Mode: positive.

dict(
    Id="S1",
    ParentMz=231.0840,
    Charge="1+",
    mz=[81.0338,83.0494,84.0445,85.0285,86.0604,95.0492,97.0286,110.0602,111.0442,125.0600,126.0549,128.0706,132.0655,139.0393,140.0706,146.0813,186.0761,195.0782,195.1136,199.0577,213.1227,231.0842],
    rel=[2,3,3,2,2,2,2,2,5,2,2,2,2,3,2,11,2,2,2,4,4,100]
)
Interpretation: Tentative composition C8H16NaO6+. Retention time: 0.9 min.

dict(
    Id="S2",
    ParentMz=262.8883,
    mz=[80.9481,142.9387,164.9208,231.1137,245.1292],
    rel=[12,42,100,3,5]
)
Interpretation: Likely inorganic or metal-containing ion. Retention time: 0.7 min.

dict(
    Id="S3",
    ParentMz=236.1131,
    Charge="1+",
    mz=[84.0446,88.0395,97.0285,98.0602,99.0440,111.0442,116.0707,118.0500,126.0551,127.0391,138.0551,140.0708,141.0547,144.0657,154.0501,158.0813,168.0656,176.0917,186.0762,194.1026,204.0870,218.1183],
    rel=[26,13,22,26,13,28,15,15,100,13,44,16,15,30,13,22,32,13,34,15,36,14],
    ann=["C4H6NO+","C3H6NO2+","C5H5O2+","C5H8NO+","C5H7O2+","C6H7O2+","C5H10NO2+","C4H8NO3+","C6H8NO2+","C6H7O3+","C7H8NO2+ loss of C2H10O4","C7H10NO2+ loss of C2H8O4","C7H9O3+ loss of C2H9NO3","C6H10NO3+ loss of C3H8O3","C7H8NO3+ loss of C2H10O3","C7H12NO3+ loss of C2H6O3","C8H10NO3+ loss of CH8O3","C7H14NO4+ loss of C2H4O2","C8H12NO4+ loss of CH6O2","C7H16NO5+ loss of C2H2O","C8H14NO5+ loss of CH4O",""]
)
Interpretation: [M+H]+ of C9H17NO6; probably Methyl 2-acetamido-2-deoxy-glucopyranoside, COC1OC(CO)C(O)C(O)C1NC(C)=O or a near isomer. Retention time: 1.0 min.

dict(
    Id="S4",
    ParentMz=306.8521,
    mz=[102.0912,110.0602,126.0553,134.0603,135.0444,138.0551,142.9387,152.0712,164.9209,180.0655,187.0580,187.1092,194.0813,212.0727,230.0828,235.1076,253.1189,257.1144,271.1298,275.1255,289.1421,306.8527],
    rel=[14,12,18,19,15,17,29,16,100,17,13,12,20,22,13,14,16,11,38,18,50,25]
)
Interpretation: Likely inorganic or metal-containing ion. A better scan would help confirm this. Retention time: 0.8 min.

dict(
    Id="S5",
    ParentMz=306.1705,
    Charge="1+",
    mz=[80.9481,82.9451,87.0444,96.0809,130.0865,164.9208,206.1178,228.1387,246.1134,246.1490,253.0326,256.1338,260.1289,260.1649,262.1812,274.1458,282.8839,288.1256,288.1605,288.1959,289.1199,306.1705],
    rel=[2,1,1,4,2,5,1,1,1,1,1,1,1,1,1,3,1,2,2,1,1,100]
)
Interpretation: Tentative composition C17H24NO4+. Retention time: 0.7 min.

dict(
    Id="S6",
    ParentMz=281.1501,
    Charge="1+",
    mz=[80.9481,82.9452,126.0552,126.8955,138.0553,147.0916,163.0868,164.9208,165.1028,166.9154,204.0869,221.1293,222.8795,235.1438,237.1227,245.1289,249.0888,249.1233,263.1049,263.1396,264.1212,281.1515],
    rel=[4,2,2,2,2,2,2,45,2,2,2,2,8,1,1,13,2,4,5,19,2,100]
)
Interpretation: Tentative composition C14H21N2O4+. A better scan would help confirm this. Retention time: 0.7 min.

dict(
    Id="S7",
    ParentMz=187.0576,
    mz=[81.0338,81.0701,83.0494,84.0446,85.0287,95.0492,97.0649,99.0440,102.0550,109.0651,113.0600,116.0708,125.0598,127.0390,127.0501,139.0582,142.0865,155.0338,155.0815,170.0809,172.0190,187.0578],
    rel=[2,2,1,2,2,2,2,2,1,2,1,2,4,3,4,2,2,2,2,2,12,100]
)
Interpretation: C6H12NaO5+; most likely C6H12O5 as [M+Na]+. No structure assigned. Retention time: 0.9 min.

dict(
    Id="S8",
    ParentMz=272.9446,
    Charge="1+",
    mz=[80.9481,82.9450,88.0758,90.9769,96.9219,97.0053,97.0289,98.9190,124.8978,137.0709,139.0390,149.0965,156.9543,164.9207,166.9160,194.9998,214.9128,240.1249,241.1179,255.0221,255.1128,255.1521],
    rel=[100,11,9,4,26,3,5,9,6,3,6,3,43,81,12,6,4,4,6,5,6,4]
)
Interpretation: Likely inorganic or metal-containing ion. Retention time: 0.7 min.

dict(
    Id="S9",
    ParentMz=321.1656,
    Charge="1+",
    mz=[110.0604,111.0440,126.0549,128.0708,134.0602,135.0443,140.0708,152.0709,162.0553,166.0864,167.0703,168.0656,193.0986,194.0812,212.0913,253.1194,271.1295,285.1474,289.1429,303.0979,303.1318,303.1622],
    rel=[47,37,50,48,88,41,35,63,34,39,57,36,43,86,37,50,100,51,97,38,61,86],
    ann=["C6H8NO+","C6H7O2+","C6H8NO2+","C6H10NO2+","C8H8NO+","C8H7O2+","C7H10NO2+","C8H10NO2+","C9H8NO2+","C9H12NO2+","C9H11O3+","C8H10NO3+","","C10H12NO3+","C10H14NO4+","C12H17N2O4+ loss of CH8O3","C12H19N2O5+ loss of CH6O2","","","","C13H21NO7+•",""]
)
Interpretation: Tentative composition C13H25N2O7+. Retention time: 1.0 min.

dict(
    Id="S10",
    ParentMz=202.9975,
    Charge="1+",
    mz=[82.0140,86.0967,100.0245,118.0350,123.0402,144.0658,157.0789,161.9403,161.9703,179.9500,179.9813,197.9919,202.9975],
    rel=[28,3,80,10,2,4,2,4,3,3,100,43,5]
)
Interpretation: Reads as magnesium adduct ion (MgC4H7N2O4S+). Retention time: 0.7 min.

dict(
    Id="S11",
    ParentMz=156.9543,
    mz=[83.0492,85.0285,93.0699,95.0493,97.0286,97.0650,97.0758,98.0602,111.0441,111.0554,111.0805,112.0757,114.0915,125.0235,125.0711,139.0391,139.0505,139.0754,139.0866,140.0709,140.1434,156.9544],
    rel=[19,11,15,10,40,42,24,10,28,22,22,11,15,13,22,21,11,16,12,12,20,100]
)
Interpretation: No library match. No confident formula. Retention time: 0.8 min.

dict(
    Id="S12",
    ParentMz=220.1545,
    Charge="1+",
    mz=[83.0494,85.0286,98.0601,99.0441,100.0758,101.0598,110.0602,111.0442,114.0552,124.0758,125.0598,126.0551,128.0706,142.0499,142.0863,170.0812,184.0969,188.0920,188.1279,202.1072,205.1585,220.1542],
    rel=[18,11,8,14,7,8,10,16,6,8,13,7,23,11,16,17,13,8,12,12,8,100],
    ann=["C5H7O+","C4H5O2+","C5H8NO+","C5H7O2+","C5H10NO+","C5H9O2+","C6H8NO+","C6H7O2+","C5H8NO2+","C7H10NO+ loss of C3H12O3","C7H9O2+ loss of C3H13NO2","","","","C7H12NO2+ loss of C3H10O2","","","","C9H18NO3+ loss of CH4O","","","C10H22NO4+ precursor"]
)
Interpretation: C10H22NO4+; most likely C10H21NO4 as [M+H]+. No structure assigned. Retention time: 0.8 min.

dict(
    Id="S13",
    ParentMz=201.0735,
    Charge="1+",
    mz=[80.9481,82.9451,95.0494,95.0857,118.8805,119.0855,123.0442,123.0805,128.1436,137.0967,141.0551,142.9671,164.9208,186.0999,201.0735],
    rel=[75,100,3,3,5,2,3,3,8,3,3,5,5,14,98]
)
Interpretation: Tentative composition C7H14NaO5+. A better scan would help confirm this. Some main peaks are unassigned, so the spectrum may be mixed. Retention time: 0.8 min.

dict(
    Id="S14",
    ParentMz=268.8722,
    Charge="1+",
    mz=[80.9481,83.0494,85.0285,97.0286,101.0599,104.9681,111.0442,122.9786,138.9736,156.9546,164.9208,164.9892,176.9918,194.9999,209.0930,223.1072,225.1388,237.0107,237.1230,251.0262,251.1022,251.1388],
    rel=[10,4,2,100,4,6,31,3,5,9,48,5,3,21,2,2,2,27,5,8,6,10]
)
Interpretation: Likely inorganic or metal-containing ion. A better scan would help confirm this. Retention time: 0.7 min.

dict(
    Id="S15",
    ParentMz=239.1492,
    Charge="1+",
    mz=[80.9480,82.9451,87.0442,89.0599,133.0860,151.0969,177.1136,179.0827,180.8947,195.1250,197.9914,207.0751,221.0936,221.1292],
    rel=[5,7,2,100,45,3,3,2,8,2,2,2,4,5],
    ann=["","","","C4H9O2+ from *CCOCCO","C6H13O3+ from *CCOCCOCCO","","","","","","","","",""]
)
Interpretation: [M+H]+ of C10H22O6, probably pentaethylene glycol, OCCOCCOCCOCCOCCO. Likely class: Organooxygen compounds. A better scan would help confirm this. Retention time: 0.7 min.
Possible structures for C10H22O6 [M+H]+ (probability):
  pentaethylene glycol, OCCOCCOCCOCCOCCO, p=73%
  none of these, p=27%

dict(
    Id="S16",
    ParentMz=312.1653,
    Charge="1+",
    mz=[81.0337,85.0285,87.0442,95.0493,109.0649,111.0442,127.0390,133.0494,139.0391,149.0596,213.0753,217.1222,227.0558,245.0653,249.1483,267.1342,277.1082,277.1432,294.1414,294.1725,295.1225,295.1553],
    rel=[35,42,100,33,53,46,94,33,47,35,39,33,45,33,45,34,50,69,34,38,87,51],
    ann=["C5H5O+","C4H5O2+","C4H7O2+","C6H7O+","C7H9O+","C6H7O2+","C6H7O3+","C5H9O4+","C7H7O3+","C9H9O2+","C10H13O5+ loss of C2H13NO3","","","","","","","","","","",""]
)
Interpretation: Tentative composition C12H26NO8+. This ion alone may not settle the call. Retention time: 0.9 min.

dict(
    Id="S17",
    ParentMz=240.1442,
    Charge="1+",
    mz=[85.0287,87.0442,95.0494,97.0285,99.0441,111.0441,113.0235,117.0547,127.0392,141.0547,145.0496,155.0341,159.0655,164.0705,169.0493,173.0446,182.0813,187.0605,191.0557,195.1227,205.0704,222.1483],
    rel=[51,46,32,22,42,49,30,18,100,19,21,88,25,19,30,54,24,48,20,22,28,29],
    ann=["C4H5O2+","C4H7O2+","C6H7O+","C5H5O2+","C5H7O2+","C6H7O2+","C5H5O3+","C5H9O3+","C6H7O3+","C7H9O3+ loss of C2H13NO3","C6H9O4+ loss of C3H13NO2","","C7H11O4+ loss of C2H11NO2","","","","","","","C8H19O5+ loss of CH3NO","",""]
)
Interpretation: Tentative composition C9H22NO6+. This spectrum alone may not be enough to confirm it. Retention time: 0.9 min.

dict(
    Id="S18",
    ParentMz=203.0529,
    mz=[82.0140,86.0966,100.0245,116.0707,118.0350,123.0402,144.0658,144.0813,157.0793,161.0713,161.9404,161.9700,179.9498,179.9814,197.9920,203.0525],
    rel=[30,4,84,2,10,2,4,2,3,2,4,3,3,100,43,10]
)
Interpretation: Tentative composition C6H12NaO6+. A better scan would help confirm this. Some main peaks are unassigned, so the spectrum may be mixed. Retention time: 0.7 min.

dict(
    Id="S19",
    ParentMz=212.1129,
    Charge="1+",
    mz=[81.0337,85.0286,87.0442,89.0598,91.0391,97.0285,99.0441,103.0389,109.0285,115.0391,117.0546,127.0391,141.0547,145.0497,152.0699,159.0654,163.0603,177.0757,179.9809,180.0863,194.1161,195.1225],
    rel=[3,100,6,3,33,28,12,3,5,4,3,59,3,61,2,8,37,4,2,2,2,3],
    ann=["","C4H5O2+","C4H7O2+","","C3H7O3+","C5H5O2+","C5H7O2+","","C6H5O2+","","","C6H7O3+ loss of CH11NO3","","C6H9O4+ loss of CH9NO2","","C7H11O4+ loss of 2 H2O + NH3","C6H11O5+ loss of CH7NO","C7H13O5+ loss of H2O + NH3","","","",""]
)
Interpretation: Tentatively Methyl beta-galactoside, COC1OC(CO)C(O)C(O)C1O or a related isomer (C7H14O6, [M+NH4]+). Likely class: Organooxygen compounds. Retention time: 0.9 min.
Possible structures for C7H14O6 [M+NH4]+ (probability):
  Methyl beta-galactoside, COC1OC(CO)C(O)C(O)C1O, p=51%
  1-(5-hydroxy-4-methoxy-1,3-dioxan-2-yl)ethane-1,2-diol, COC1OC(C(O)CO)OCC1O, p=11%
  none of these, p=38%

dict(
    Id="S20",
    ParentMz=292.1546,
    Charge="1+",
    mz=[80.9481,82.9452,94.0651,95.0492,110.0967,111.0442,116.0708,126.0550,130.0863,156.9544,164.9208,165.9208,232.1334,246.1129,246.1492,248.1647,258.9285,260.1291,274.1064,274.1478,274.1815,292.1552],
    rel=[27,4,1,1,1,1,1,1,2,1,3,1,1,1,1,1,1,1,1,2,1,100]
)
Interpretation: Ion formula C16H22NO4+; adduct and structure open. A better scan would help confirm this. Retention time: 0.8 min.

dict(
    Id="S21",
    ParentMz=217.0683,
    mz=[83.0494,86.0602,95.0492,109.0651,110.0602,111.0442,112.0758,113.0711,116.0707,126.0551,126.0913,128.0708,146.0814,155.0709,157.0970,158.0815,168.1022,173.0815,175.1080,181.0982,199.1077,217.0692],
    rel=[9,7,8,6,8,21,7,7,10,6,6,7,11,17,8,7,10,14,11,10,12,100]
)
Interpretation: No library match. No confident formula. Small ions: 126.0551 C6H8NO2+, 113.0711 C5H9N2O+, 112.0758 C6H10NO+, 110.0602 C6H8NO+, 86.0602 C4H8NO+. Retention time: 0.9 min.

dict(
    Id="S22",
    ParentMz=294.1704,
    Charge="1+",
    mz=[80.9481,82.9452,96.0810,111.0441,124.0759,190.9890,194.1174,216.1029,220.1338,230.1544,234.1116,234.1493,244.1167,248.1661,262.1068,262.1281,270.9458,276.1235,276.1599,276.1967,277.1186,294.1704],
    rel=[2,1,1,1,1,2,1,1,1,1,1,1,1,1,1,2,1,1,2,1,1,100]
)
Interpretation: Tentative composition C16H24NO4+. Retention time: 0.7 min.

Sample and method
Source given for the study: Ocean Environmental Samples
Acquired on: Q Exactive
Study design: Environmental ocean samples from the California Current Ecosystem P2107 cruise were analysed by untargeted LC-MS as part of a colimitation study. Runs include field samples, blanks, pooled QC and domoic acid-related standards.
Sample: method: Q Exactive
Project: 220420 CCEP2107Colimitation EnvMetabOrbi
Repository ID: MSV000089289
